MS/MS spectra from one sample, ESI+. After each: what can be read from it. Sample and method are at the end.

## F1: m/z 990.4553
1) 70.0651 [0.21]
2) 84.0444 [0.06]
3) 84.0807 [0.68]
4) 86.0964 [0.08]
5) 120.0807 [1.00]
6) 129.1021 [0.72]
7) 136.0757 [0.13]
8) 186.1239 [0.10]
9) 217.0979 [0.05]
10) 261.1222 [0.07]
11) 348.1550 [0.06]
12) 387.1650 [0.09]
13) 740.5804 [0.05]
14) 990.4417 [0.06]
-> Low-mass fragments fit 136.0757 C8H10NO+, 129.1021 C6H13N2O+, 120.0807 C8H10N+, 86.0964 C5H12N+, 84.0807 C5H10N+, 84.0444 C4H6NO+, 70.0651 C4H8N+. No confident formula. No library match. tR 4.5 min.

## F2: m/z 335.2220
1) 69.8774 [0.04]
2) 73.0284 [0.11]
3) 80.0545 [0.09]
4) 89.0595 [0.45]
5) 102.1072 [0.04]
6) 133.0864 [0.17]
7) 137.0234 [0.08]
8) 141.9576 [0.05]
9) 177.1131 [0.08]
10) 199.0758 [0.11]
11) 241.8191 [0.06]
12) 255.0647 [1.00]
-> Best ion formula, uncertain: C20H31O4+. This scan alone may not settle the call. Much of the strong signal is not assigned to this ion. tR 4.5 min.

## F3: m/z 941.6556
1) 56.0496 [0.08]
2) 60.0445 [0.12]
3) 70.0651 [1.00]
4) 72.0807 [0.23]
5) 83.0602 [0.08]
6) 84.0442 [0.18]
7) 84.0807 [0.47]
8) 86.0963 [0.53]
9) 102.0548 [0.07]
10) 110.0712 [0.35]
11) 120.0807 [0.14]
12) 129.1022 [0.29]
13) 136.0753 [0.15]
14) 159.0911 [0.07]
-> Low-mass fragments fit 159.0911 C10H11N2+, 136.0753 C8H10NO+, 129.1022 C6H13N2O+, 120.0807 C8H10N+, 110.0712 C5H8N3+, 102.0548 C4H8NO2+, 86.0963 C5H12N+, 84.0807 C5H10N+, 84.0442 C4H6NO+, 83.0602 C4H7N2+, 72.0807 C4H10N+, 70.0651 C4H8N+, 60.0445 C2H6NO+, 56.0496 C3H6N+. No confident formula. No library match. tR 4.9 min.

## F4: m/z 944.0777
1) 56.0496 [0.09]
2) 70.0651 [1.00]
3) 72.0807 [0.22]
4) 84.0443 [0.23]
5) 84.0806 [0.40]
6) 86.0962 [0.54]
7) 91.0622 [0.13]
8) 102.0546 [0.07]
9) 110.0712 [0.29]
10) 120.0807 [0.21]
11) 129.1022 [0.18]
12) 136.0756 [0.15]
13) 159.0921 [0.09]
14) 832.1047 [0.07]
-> Low-mass fragments fit 159.0921 C10H11N2+, 136.0756 C8H10NO+, 129.1022 C6H13N2O+, 120.0807 C8H10N+, 110.0712 C5H8N3+, 102.0546 C4H8NO2+, 86.0962 C5H12N+, 84.0806 C5H10N+, 84.0443 C4H6NO+, 72.0807 C4H10N+, 70.0651 C4H8N+, 56.0496 C3H6N+. No confident formula. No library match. tR 4.9 min.

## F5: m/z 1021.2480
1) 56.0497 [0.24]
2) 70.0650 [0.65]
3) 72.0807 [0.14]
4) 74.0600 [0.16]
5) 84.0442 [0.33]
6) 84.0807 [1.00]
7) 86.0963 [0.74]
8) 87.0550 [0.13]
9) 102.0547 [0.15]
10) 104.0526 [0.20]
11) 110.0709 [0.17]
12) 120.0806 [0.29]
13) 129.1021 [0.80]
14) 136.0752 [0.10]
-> Low-mass fragments fit 129.1021 C6H13N2O+, 120.0806 C8H10N+, 110.0709 C5H8N3+, 102.0547 C4H8NO2+, 87.0550 C3H7N2O+, 86.0963 C5H12N+, 84.0807 C5H10N+, 84.0442 C4H6NO+, 74.0600 C3H8NO+, 72.0807 C4H10N+, 70.0650 C4H8N+, 56.0497 C3H6N+. No confident formula. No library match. tR 4.7 min.

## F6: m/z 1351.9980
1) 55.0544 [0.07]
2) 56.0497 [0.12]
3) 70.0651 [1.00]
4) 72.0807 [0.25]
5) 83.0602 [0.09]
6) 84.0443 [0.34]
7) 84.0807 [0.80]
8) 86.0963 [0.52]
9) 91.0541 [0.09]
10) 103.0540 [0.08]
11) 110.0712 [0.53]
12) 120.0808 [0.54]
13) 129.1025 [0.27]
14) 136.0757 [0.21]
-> Low-mass fragments fit 136.0757 C8H10NO+, 129.1025 C6H13N2O+, 120.0808 C8H10N+, 110.0712 C5H8N3+, 103.0540 C8H7+, 91.0541 C7H7+, 86.0963 C5H12N+, 84.0807 C5H10N+, 84.0443 C4H6NO+, 83.0602 C4H7N2+, 72.0807 C4H10N+, 70.0651 C4H8N+, 56.0497 C3H6N+, 55.0544 C4H7+. No confident formula. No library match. tR 4.9 min.

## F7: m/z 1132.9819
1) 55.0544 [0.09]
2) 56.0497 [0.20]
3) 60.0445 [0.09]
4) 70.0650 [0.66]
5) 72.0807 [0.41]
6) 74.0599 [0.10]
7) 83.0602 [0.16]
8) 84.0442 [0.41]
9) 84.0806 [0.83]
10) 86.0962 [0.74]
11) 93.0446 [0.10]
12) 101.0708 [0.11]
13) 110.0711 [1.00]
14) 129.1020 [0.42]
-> Low-mass fragments fit 129.1020 C6H13N2O+, 110.0711 C5H8N3+, 101.0708 C4H9N2O+, 93.0446 C5H5N2+, 86.0962 C5H12N+, 84.0806 C5H10N+, 84.0442 C4H6NO+, 83.0602 C4H7N2+, 74.0599 C3H8NO+, 72.0807 C4H10N+, 70.0650 C4H8N+, 60.0445 C2H6NO+, 56.0497 C3H6N+, 55.0544 C4H7+. No confident formula. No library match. tR 4.2 min.

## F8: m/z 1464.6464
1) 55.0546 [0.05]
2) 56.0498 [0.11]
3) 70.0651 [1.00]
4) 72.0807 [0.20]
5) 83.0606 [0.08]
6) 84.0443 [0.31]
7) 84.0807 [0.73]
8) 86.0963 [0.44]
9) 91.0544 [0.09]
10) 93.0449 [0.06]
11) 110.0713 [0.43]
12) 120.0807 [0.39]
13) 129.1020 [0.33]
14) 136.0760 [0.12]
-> Low-mass fragments fit 136.0760 C8H10NO+, 129.1020 C6H13N2O+, 120.0807 C8H10N+, 110.0713 C5H8N3+, 93.0449 C5H5N2+, 91.0544 C7H7+, 86.0963 C5H12N+, 84.0807 C5H10N+, 84.0443 C4H6NO+, 83.0606 C4H7N2+, 72.0807 C4H10N+, 70.0651 C4H8N+, 56.0498 C3H6N+, 55.0546 C4H7+. No confident formula. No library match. tR 4.9 min.

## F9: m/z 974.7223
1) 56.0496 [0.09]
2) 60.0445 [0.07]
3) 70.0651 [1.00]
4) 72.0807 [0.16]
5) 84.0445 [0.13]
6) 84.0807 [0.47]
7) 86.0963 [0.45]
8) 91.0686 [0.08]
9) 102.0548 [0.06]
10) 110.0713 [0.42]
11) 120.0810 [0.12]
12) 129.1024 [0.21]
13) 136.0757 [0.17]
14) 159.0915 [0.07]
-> Low-mass fragments fit 159.0915 C10H11N2+, 136.0757 C8H10NO+, 129.1024 C6H13N2O+, 120.0810 C8H10N+, 110.0713 C5H8N3+, 102.0548 C4H8NO2+, 86.0963 C5H12N+, 84.0807 C5H10N+, 84.0445 C4H6NO+, 72.0807 C4H10N+, 70.0651 C4H8N+, 60.0445 C2H6NO+, 56.0496 C3H6N+. No confident formula. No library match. tR 4.9 min.

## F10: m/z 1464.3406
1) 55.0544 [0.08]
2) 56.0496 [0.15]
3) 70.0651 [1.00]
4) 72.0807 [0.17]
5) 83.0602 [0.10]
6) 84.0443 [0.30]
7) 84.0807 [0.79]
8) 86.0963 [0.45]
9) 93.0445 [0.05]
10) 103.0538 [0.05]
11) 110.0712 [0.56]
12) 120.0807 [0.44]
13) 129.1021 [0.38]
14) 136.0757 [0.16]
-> Low-mass fragments fit 136.0757 C8H10NO+, 129.1021 C6H13N2O+, 120.0807 C8H10N+, 110.0712 C5H8N3+, 103.0538 C8H7+, 93.0445 C5H5N2+, 86.0963 C5H12N+, 84.0807 C5H10N+, 84.0443 C4H6NO+, 83.0602 C4H7N2+, 72.0807 C4H10N+, 70.0651 C4H8N+, 56.0496 C3H6N+, 55.0544 C4H7+. No confident formula. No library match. tR 4.9 min.

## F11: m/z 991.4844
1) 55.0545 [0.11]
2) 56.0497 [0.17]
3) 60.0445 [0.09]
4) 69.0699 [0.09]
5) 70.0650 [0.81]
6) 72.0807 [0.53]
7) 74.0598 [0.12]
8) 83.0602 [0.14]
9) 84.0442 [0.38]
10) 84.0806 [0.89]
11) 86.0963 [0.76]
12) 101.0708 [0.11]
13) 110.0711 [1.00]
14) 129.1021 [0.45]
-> Low-mass fragments fit 129.1021 C6H13N2O+, 110.0711 C5H8N3+, 101.0708 C4H9N2O+, 86.0963 C5H12N+, 84.0806 C5H10N+, 84.0442 C4H6NO+, 83.0602 C4H7N2+, 74.0598 C3H8NO+, 72.0807 C4H10N+, 70.0650 C4H8N+, 69.0699 C5H9+, 60.0445 C2H6NO+, 56.0497 C3H6N+, 55.0545 C4H7+. No confident formula. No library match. tR 4.2 min.

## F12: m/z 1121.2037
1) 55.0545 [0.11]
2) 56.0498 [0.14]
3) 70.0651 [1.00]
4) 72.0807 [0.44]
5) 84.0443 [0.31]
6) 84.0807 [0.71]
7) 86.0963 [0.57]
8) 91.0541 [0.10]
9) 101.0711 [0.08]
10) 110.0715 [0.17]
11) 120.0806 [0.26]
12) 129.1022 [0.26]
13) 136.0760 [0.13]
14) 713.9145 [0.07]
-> Low-mass fragments fit 136.0760 C8H10NO+, 129.1022 C6H13N2O+, 120.0806 C8H10N+, 101.0711 C4H9N2O+, 91.0541 C7H7+, 86.0963 C5H12N+, 84.0807 C5H10N+, 84.0443 C4H6NO+, 72.0807 C4H10N+, 70.0651 C4H8N+, 56.0498 C3H6N+, 55.0545 C4H7+. No confident formula. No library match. tR 5.0 min.

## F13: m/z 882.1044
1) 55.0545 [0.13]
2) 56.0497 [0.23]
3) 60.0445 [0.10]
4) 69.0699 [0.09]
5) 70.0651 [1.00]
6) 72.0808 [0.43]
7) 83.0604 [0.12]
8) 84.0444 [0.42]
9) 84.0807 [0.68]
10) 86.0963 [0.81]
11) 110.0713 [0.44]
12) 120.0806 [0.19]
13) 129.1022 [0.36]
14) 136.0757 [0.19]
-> Low-mass fragments fit 136.0757 C8H10NO+, 129.1022 C6H13N2O+, 120.0806 C8H10N+, 110.0713 C5H8N3+, 86.0963 C5H12N+, 84.0807 C5H10N+, 84.0444 C4H6NO+, 83.0604 C4H7N2+, 72.0808 C4H10N+, 70.0651 C4H8N+, 69.0699 C5H9+, 60.0445 C2H6NO+, 56.0497 C3H6N+, 55.0545 C4H7+. No confident formula. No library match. tR 4.9 min.

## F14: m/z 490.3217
1) 56.9383 [0.04]
2) 59.0493 [1.00] C3H7O+
3) 65.9645 [0.05]
4) 73.0774 [0.05]
5) 86.0969 [0.07]
6) 87.0441 [0.11] C4H7O2+
7) 89.0596 [0.77] C4H9O2+
8) 103.0752 [0.99] C5H11O2+
9) 133.0858 [0.50] C6H13O3+
10) 146.9850 [0.05]
11) 147.1013 [0.38] C7H15O3+
12) 177.1121 [0.26] C8H17O4+
13) 217.1783 [0.05]
14) 473.2928 [0.28]
-> Likely COCCOCCOCCOCCOCCOCCOCCOCCOCCOCCO (C21H44O11, [M+NH4]+). Likely class: Organooxygen compounds. Estimated probability 0.73. tR 4.5 min.
Possible structures for C21H44O11 [M+NH4]+ (probability): COCCOCCOCCOCCOCCOCCOCCOCCOCCOCCO: 0.73 | other: 0.27

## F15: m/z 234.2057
1) 58.0655 [0.06] C3H8N+ loss of C9H20O3
2) 68.0764 [0.06]
3) 88.0756 [0.29] C4H10NO+ loss of C8H18O2
4) 122.0812 [0.10] C4H12NO3+ loss of C8H16
5) 186.1850 [0.50] C11H24NO+ loss of CH4O2
6) 217.1066 [0.11]
7) 234.2061 [1.00] C12H28NO3+ precursor
-> [M+H]+ of C12H27NO3; best candidate, uncertain: N,N-bis(2-hydroxyethyl)octan-1-amine oxide, CCCCCCCC[N+]([O-])(CCO)CCO. Estimated probability 0.50. tR 4.8 min.
Possible structures for C12H27NO3 [M+H]+ (probability): N,N-bis(2-hydroxyethyl)octan-1-amine oxide, CCCCCCCC[N+]([O-])(CCO)CCO: 0.50 | CCCCC(CC)C[N+]([O-])(CCO)CCO (in silico): 0.04 | other: 0.46

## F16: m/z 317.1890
1) 58.9952 [0.07] C2H3S+
2) 67.0542 [0.08] C5H7+
3) 81.0697 [0.20] C6H9+
4) 93.0698 [0.08] C7H9+
5) 95.0856 [0.14] C7H11+
6) 97.0106 [0.14] C5H5S+
7) 107.0855 [0.07] C8H11+
8) 137.0418 [0.08] C8H9S+ loss of C7H20N2O3
9) 196.1695 [0.72] C12H22NO+ loss of C3H7NO2S
10) 237.1310 [0.07] C14H21OS+ loss of CH8N2O2
11) 254.1577 [0.24] C14H24NOS+ loss of CH5NO2
12) 272.1678 [0.11] C14H26NO2S+ loss of CH3NO
13) 300.1626 [0.19] C15H26NO3S+ loss of NH3
14) 317.1887 [1.00] C15H29N2O3S+ precursor
-> Best ion formula, uncertain: C15H29N2O3S+. Estimated probability 0.88. tR 4.6 min.

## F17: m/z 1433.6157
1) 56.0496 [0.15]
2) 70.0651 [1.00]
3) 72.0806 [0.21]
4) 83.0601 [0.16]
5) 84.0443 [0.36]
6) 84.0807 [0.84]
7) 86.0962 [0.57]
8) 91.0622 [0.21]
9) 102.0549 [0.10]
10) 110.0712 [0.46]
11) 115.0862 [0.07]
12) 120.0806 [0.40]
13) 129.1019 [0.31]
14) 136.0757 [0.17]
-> Low-mass fragments fit 136.0757 C8H10NO+, 129.1019 C6H13N2O+, 120.0806 C8H10N+, 115.0862 C5H11N2O+, 110.0712 C5H8N3+, 102.0549 C4H8NO2+, 86.0962 C5H12N+, 84.0807 C5H10N+, 84.0443 C4H6NO+, 83.0601 C4H7N2+, 72.0806 C4H10N+, 70.0651 C4H8N+, 56.0496 C3H6N+. No confident formula. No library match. tR 5.0 min.

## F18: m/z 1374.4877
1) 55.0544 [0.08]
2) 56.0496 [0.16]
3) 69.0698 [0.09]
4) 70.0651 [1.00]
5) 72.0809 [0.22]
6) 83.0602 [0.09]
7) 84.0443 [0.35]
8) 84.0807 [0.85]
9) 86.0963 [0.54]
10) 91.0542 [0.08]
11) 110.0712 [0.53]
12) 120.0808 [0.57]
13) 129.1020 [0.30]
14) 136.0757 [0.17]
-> Low-mass fragments fit 136.0757 C8H10NO+, 129.1020 C6H13N2O+, 120.0808 C8H10N+, 110.0712 C5H8N3+, 91.0542 C7H7+, 86.0963 C5H12N+, 84.0807 C5H10N+, 84.0443 C4H6NO+, 83.0602 C4H7N2+, 72.0809 C4H10N+, 70.0651 C4H8N+, 69.0698 C5H9+, 56.0496 C3H6N+, 55.0544 C4H7+. No confident formula. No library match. tR 5.0 min.

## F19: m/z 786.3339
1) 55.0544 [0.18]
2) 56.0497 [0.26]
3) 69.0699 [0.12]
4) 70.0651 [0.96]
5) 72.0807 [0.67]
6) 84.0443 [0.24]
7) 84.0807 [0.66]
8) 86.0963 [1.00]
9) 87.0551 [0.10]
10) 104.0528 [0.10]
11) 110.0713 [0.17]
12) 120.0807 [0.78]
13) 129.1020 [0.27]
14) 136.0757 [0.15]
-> Low-mass fragments fit 136.0757 C8H10NO+, 129.1020 C6H13N2O+, 120.0807 C8H10N+, 110.0713 C5H8N3+, 87.0551 C3H7N2O+, 86.0963 C5H12N+, 84.0807 C5H10N+, 84.0443 C4H6NO+, 72.0807 C4H10N+, 70.0651 C4H8N+, 69.0699 C5H9+, 56.0497 C3H6N+, 55.0544 C4H7+. No confident formula. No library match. tR 4.9 min.

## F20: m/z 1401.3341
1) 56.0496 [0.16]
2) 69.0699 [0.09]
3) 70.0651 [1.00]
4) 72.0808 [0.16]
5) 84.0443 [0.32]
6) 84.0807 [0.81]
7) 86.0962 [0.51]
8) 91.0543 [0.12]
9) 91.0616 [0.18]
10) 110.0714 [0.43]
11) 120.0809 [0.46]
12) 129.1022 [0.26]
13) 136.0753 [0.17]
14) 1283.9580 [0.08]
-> Low-mass fragments fit 136.0753 C8H10NO+, 129.1022 C6H13N2O+, 120.0809 C8H10N+, 91.0543 C7H7+, 86.0962 C5H12N+, 84.0807 C5H10N+, 84.0443 C4H6NO+, 72.0808 C4H10N+, 70.0651 C4H8N+, 69.0699 C5H9+, 56.0496 C3H6N+. No confident formula. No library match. tR 4.9 min.

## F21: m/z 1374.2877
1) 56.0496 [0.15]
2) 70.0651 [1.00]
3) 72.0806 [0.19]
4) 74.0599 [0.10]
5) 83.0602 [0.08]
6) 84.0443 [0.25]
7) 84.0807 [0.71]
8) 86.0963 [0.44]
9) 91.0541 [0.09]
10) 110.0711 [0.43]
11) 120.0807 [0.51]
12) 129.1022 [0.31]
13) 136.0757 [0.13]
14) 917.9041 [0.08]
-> Low-mass fragments fit 136.0757 C8H10NO+, 129.1022 C6H13N2O+, 120.0807 C8H10N+, 110.0711 C5H8N3+, 91.0541 C7H7+, 86.0963 C5H12N+, 84.0807 C5H10N+, 84.0443 C4H6NO+, 83.0602 C4H7N2+, 74.0599 C3H8NO+, 72.0806 C4H10N+, 70.0651 C4H8N+, 56.0496 C3H6N+. No confident formula. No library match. tR 5.0 min.

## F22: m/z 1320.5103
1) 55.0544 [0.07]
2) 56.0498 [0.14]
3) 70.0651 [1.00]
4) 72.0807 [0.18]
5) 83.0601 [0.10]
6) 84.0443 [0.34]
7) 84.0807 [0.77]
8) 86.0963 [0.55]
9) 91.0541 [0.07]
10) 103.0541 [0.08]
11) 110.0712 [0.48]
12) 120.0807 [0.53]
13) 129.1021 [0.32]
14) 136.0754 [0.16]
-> Low-mass fragments fit 136.0754 C8H10NO+, 129.1021 C6H13N2O+, 120.0807 C8H10N+, 110.0712 C5H8N3+, 103.0541 C8H7+, 91.0541 C7H7+, 86.0963 C5H12N+, 84.0807 C5H10N+, 84.0443 C4H6NO+, 83.0601 C4H7N2+, 72.0807 C4H10N+, 70.0651 C4H8N+, 56.0498 C3H6N+, 55.0544 C4H7+. No confident formula. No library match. tR 4.9 min.

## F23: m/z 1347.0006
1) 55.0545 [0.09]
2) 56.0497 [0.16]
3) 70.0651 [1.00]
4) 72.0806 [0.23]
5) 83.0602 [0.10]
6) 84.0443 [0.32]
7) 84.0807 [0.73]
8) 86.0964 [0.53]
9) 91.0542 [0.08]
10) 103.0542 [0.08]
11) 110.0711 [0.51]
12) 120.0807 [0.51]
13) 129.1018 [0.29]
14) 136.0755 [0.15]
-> Low-mass fragments fit 136.0755 C8H10NO+, 129.1018 C6H13N2O+, 120.0807 C8H10N+, 110.0711 C5H8N3+, 103.0542 C8H7+, 91.0542 C7H7+, 86.0964 C5H12N+, 84.0807 C5H10N+, 84.0443 C4H6NO+, 83.0602 C4H7N2+, 72.0806 C4H10N+, 70.0651 C4H8N+, 56.0497 C3H6N+, 55.0545 C4H7+. No confident formula. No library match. tR 5.0 min.

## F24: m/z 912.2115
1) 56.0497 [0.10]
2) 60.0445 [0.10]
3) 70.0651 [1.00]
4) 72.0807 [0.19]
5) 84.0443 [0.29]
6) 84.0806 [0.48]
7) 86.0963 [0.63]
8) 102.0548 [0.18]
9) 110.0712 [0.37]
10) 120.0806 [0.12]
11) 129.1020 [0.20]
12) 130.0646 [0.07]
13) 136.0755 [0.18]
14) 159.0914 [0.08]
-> Low-mass fragments fit 159.0914 C10H11N2+, 136.0755 C8H10NO+, 130.0646 C9H8N+, 129.1020 C6H13N2O+, 120.0806 C8H10N+, 110.0712 C5H8N3+, 102.0548 C4H8NO2+, 86.0963 C5H12N+, 84.0806 C5H10N+, 84.0443 C4H6NO+, 72.0807 C4H10N+, 70.0651 C4H8N+, 60.0445 C2H6NO+, 56.0497 C3H6N+. No confident formula. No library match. tR 4.9 min.

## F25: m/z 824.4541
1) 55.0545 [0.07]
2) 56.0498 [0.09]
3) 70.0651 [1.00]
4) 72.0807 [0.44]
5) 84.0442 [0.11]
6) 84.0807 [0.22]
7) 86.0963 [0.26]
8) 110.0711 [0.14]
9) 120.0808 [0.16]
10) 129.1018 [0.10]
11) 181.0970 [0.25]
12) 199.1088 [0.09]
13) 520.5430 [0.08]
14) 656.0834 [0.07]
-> Low-mass fragments fit 129.1018 C6H13N2O+, 120.0808 C8H10N+, 110.0711 C5H8N3+, 86.0963 C5H12N+, 84.0807 C5H10N+, 84.0442 C4H6NO+, 72.0807 C4H10N+, 70.0651 C4H8N+, 56.0498 C3H6N+, 55.0545 C4H7+. No confident formula. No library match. tR 4.8 min.

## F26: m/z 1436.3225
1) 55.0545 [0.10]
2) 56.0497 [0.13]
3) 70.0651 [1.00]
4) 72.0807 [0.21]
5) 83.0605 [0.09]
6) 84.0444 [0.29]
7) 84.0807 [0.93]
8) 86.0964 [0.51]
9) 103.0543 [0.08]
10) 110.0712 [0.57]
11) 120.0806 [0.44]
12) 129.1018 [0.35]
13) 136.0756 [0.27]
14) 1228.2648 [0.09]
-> Low-mass fragments fit 136.0756 C8H10NO+, 129.1018 C6H13N2O+, 120.0806 C8H10N+, 110.0712 C5H8N3+, 103.0543 C8H7+, 86.0964 C5H12N+, 84.0807 C5H10N+, 84.0444 C4H6NO+, 83.0605 C4H7N2+, 72.0807 C4H10N+, 70.0651 C4H8N+, 56.0497 C3H6N+, 55.0545 C4H7+. No confident formula. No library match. tR 5.0 min.

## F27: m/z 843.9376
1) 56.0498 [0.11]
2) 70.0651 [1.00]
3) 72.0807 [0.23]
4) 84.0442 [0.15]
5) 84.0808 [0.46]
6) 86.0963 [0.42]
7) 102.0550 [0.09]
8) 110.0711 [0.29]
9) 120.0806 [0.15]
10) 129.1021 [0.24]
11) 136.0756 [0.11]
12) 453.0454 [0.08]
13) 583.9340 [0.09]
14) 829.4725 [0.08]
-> Low-mass fragments fit 136.0756 C8H10NO+, 129.1021 C6H13N2O+, 120.0806 C8H10N+, 110.0711 C5H8N3+, 102.0550 C4H8NO2+, 86.0963 C5H12N+, 84.0808 C5H10N+, 84.0442 C4H6NO+, 72.0807 C4H10N+, 70.0651 C4H8N+, 56.0498 C3H6N+. No confident formula. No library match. tR 4.9 min.

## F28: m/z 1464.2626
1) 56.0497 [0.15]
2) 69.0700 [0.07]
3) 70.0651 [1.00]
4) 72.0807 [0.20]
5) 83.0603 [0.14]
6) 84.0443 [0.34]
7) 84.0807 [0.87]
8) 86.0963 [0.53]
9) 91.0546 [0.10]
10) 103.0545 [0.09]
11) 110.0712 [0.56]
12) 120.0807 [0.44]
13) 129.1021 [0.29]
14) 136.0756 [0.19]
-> Low-mass fragments fit 136.0756 C8H10NO+, 129.1021 C6H13N2O+, 120.0807 C8H10N+, 110.0712 C5H8N3+, 103.0545 C8H7+, 91.0546 C7H7+, 86.0963 C5H12N+, 84.0807 C5H10N+, 84.0443 C4H6NO+, 83.0603 C4H7N2+, 72.0807 C4H10N+, 70.0651 C4H8N+, 69.0700 C5H9+, 56.0497 C3H6N+. No confident formula. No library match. tR 5.0 min.

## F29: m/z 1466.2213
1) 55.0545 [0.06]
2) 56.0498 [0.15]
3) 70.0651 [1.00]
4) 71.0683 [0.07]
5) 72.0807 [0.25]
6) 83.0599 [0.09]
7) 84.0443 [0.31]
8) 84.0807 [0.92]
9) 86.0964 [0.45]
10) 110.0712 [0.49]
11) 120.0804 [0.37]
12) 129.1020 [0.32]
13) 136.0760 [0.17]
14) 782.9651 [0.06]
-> Low-mass fragments fit 136.0760 C8H10NO+, 129.1020 C6H13N2O+, 120.0804 C8H10N+, 110.0712 C5H8N3+, 86.0964 C5H12N+, 84.0807 C5H10N+, 84.0443 C4H6NO+, 83.0599 C4H7N2+, 72.0807 C4H10N+, 70.0651 C4H8N+, 56.0498 C3H6N+, 55.0545 C4H7+. No confident formula. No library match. tR 4.9 min.

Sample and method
Sample origin: Mus musculus
MS platform: Q Exactive
Study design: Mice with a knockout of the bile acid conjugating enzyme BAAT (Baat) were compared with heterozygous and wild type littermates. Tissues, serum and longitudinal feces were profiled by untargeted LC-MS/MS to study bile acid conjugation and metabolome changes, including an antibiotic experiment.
Run details: material: ileum; extract: 70% methanol
Data set: BAAT knockout mouse metabolome
Accession: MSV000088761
